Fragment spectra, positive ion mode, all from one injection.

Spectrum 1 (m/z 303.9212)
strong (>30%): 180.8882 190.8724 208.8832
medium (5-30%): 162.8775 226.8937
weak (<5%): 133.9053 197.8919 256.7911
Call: Reads as inorganic or metal-containing ion. Retention 0.5 min.

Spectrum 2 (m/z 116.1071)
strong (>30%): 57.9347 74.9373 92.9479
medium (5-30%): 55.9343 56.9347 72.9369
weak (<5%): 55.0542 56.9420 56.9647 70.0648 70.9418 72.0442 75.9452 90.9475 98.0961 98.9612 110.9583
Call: Best ion formula, uncertain: C6H14NO+. Some main peaks are unassigned, so the spectrum may be mixed. Retention 0.5 min.

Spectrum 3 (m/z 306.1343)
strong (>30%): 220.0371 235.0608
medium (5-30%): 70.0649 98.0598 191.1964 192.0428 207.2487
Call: Peaks explained: 235.0608 C12H11O5+, 98.0598 C5H8NO+, 70.0649 C4H8N+. Tentatively COc1c(C=CC(=O)N2CCCC2)cc2c(c1OC)OCO2 or a related isomer (C16H19NO5, [M+H]+). Retention 0.6 min.
Chance of each structure for C16H19NO5 [M+H]+: COc1c(C=CC(=O)N2CCCC2)cc2c(c1OC)OCO2 0.23 | COc1cc(C=CC(=O)N2CCCC2)c(OC)c2c1OCO2 0.23 | none of these 0.54

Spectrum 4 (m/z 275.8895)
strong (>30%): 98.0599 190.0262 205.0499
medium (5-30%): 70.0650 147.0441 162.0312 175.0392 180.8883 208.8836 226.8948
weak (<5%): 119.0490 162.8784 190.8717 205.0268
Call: Fragments with one fitting formula: 70.0650 C4H8N+. Formula: undetermined. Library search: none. Retention 0.6 min.

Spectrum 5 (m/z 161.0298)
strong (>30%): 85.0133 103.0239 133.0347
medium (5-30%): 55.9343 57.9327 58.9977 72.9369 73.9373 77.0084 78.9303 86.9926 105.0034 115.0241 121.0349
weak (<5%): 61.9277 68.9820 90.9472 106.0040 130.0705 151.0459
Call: Likely magnesium adduct ion: MgC4H9O5+. Retention 0.7 min.

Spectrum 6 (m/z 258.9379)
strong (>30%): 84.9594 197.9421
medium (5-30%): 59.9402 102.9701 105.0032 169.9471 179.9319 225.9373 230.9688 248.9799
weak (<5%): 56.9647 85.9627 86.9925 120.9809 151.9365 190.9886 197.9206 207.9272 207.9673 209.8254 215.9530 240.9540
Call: Reads as inorganic or metal-containing ion. Retention 0.7 min.

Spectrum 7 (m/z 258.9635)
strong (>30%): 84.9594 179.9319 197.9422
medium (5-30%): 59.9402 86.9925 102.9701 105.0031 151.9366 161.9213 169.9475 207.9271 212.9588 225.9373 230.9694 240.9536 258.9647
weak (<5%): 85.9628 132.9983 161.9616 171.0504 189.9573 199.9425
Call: Reads as inorganic or metal-containing ion. Retention 0.7 min.

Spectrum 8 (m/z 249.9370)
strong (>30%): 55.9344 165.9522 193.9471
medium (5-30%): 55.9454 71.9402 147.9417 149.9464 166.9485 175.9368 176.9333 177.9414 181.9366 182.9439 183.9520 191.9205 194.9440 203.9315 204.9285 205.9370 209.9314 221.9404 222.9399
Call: Reads as inorganic or metal-containing ion. Retention 0.7 min.

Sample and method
Species: Piper
Acquired on: Orbitrap ID-X
Preparation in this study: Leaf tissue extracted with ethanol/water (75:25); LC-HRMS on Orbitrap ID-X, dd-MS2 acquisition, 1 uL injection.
Extract: ethanol/water 75:25
Material: leaf
Method: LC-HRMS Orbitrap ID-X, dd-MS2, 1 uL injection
Data set: Piper Plants LC-HRMS Screening
